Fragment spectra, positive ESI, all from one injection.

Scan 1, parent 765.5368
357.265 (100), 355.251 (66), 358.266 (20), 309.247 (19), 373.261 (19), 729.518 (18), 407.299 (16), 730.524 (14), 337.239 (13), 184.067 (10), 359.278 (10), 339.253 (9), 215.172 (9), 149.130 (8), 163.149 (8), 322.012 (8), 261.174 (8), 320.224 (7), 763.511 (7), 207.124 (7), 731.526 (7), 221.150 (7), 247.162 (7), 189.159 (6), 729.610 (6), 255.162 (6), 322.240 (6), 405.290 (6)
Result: Mass differences fit 2 H2O to 729.518. Small ions: 163.149 C12H19+. RT 12.8 min.

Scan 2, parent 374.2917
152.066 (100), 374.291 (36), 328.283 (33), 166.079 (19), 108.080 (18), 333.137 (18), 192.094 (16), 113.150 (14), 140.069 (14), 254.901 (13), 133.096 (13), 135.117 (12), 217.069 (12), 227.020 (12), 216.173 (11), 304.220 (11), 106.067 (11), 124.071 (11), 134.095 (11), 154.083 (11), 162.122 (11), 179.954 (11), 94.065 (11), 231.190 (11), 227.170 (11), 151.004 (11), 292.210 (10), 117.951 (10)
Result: Ranked ion formulas (unconfirmed): C20H40NO5+, score 0.56. Top candidate: [M+H]+ of C20H39NO5. Assuming C20H40NO5+: fragments: 328.283 C19H38NO3+, 292.210 C14H30NO5+, 140.069 C7H10NO2+, 135.117 C10H15+, 134.095 C9H12N+, 108.080 C7H10N+, 94.065 C6H8N+. RT 12.9 min.

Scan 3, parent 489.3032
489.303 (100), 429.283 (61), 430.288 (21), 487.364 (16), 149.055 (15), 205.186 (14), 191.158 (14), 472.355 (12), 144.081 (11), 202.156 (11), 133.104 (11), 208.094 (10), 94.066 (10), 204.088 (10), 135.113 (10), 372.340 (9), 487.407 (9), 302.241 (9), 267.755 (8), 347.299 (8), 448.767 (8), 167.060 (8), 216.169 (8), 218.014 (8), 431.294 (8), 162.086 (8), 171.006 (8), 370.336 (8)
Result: Mass differences fit C2H4O2 to 429.283. Small ions: 94.066 C6H8N+. RT 13.2 min.

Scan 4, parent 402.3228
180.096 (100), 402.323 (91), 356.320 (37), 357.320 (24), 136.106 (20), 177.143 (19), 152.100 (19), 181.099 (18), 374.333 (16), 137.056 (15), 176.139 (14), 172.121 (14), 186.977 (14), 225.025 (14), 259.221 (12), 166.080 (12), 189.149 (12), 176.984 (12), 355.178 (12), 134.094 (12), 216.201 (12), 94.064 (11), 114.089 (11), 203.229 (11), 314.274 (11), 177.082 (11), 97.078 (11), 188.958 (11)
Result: Mass differences fit CH2O2 to 356.320. Small ions: 97.078 C5H9N2+. RT 13.4 min.

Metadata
Organism or sample type: Homo sapiens
Mass spectrometer: maXis
Study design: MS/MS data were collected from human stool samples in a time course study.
Method: maXis instrument, MS/MS
Material: stool
Data set: Human Stool Study from Human Stool
Keywords: Human, Time Course, Stool
Repository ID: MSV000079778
